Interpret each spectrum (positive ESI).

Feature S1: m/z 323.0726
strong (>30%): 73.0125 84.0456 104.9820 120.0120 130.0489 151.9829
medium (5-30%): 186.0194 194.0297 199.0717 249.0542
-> [M+H]+ of C11H18N2O5S2; best candidate, uncertain: gamma-glutamyl-S-allylmercaptocysteine, C=CCSSCC(NC(=O)CCC(N)C(=O)O)C(=O)O. Class: Carboxylic acids and derivatives. Estimated probability 0.68. Retention time: 154 s.
Possible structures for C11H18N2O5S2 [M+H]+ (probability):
- gamma-glutamyl-S-allylmercaptocysteine, C=CCSSCC(NC(=O)CCC(N)C(=O)O)C(=O)O: 68%
- none of these: 32%
Annotated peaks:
- 84.0456 = C4H6NO+
- 120.0120 = C3H6NO2S+
- 130.0489 = C5H8NO3+ (C6H11NO2S2 lost)
- 151.9829 = C3H6NO2S2+ (C8H13NO3 lost)
- 186.0194 = C7H8NO3S+ (C4H11NO2S lost)
- 194.0297 = C6H12NO2S2+ (C5H7NO3 lost)
- 199.0717 = C8H11N2O4+ (C3H8OS2 lost)
- 249.0542 = C8H13N2O5S+ (C3H6S lost)

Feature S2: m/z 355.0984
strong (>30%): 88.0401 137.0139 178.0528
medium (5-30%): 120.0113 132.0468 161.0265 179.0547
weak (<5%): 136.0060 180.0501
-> [2M+H]+ of C6H11NO3S; a weak lead is 2-amino-3-prop-2-enylsulfinylpropanoic acid, C=CC[S+]([O-])CC(N)C(=O)O or something close to it. This ion alone may not settle the call. Estimated probability 0.56. Retention time: 19 s.
Annotated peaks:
- 88.0401 = C3H6NO2+
- 120.0113 = C3H6NO2S+
- 132.0468 = C5H10NOS+
- 161.0265 = C6H9O3S+ (C6H14N2O3S lost)
- 178.0528 = C6H12NO3S+ (C6H11NO3S lost)

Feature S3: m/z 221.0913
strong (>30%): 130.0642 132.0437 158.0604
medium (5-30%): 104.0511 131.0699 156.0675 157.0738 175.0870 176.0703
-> [M+H]+ of C11H12N2O3; best candidate, uncertain: Oxindolylalanine, NC(CC1C(=O)Nc2ccccc21)C(=O)O. Estimated probability 0.55. Retention time: 36 s.
Possible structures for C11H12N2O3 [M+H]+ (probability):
- Oxindolylalanine, NC(CC1C(=O)Nc2ccccc21)C(=O)O: 55%
- O=C(O)C1CC2c3ccccc3NOC2N1: 6%
- O=C(O)C1CC2(O)c3ccccc3NC2N1: 5%
- none of these: 34%
Annotated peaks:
- 104.0511 = C7H6N+ (C4H7NO3 lost)
- 130.0642 = C9H8N+ (C2H5NO3 lost)
- 132.0437 = C8H6NO+ (C3H7NO2 lost)
- 157.0738 = C10H9N2+ (CH2O2 + H2O lost)
- 158.0604 = C10H8NO+ (CH5NO2 lost)
- 175.0870 = C10H11N2O+ (CH2O2 lost)
- 176.0703 = C10H10NO2+ (CH3NO lost)

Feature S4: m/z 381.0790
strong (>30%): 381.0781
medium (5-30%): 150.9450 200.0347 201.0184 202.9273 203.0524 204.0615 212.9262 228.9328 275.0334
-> Tentative composition C15H18NaO10+. A better scan would help confirm this. Retention time: 15 s.

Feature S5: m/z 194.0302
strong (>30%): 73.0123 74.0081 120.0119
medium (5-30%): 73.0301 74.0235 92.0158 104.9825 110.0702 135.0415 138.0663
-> [M+H]+ of C6H11NO2S2; best candidate, uncertain: s-allylmercaptocysteine, C=CCSSCC(N)C(=O)O. Class: Carboxylic acids and derivatives. Estimated probability 0.53. Retention time: 41 s.
Possible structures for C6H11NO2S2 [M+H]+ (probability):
- s-allylmercaptocysteine, C=CCSSCC(N)C(=O)O: 53%
- C=C(C)SSCC(N)C(=O)O (in silico): 4%
- C=CCSSNC(C)C(=O)O (in silico): 3%
- none of these: 40%
Annotated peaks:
- 73.0123 = C3H5S+ (C3H7NO2S lost)
- 74.0235 = C2H4NO2+ (C4H8S2 lost)
- 92.0158 = C2H6NOS+ (C4H6OS lost)
- 104.9825 = C3H5S2+ (C3H7NO2 lost)
- 120.0119 = C3H6NO2S+ (C3H6S lost)

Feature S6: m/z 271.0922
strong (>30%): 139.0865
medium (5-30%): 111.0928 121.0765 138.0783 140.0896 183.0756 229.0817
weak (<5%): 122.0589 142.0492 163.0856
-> Tentative composition C14H16NaO4+. This ion alone may not settle the call. Much of the strong signal is not assigned to this ion. Retention time: 96 s.

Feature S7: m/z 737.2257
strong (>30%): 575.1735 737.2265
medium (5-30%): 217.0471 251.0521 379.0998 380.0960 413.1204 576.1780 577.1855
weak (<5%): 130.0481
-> C32H42NaO18+; most likely C32H42O18 as [M+Na]+. No structure assigned. Estimated probability 0.77. Retention time: 184 s.
Annotated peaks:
- 413.1204 = C20H22NaO8+
- 737.2265 = precursor

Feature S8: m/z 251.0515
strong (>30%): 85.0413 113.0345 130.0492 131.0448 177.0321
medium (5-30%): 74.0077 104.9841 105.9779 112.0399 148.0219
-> C8H15N2O3S2+; most likely C8H14N2O3S2 as [M+H]+. No structure assigned. Class: Carboxylic acids and derivatives. Estimated probability 0.85. Retention time: 59 s.
Possible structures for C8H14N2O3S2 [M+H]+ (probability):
- C=CCSSCC(N)C(=O)NCC(=O)O (in silico): 22%
- none of these: 78%
Annotated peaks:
- 85.0413 = C3H5N2O+ (C5H10O2S2 lost)
- 104.9841 = C3H5S2+ (C5H10N2O3 lost)
- 105.9779 = C2H4NS2+ (C6H11NO3 lost)
- 112.0399 = C5H6NO2+ (C3H9NOS2 lost)
- 113.0345 = C4H5N2O2+ (C4H10OS2 lost)
- 130.0492 = C5H8NO3+ (C3H7NS2 lost)
- 131.0448 = C4H7N2O3+ (C4H8S2 lost)
- 148.0219 = C8H6NS+ (H9NO3S lost)
- 177.0321 = C5H9N2O3S+ (C3H6S lost)

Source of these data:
Source given for the study: food metagenome
MS platform: maXis
Study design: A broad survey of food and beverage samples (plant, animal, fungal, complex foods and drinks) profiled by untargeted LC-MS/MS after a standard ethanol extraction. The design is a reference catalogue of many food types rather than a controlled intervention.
Run details: food category: food_source_plant; setting: solid material, frozen; extract: ethanol-water (19:1); method: C18 reverse phase UHPLC, ESI positive, Bruker maXis impact HD; material: Green_garlic_tops
Dataset: GFOP - Food - Beverage - Data set 1
Keywords: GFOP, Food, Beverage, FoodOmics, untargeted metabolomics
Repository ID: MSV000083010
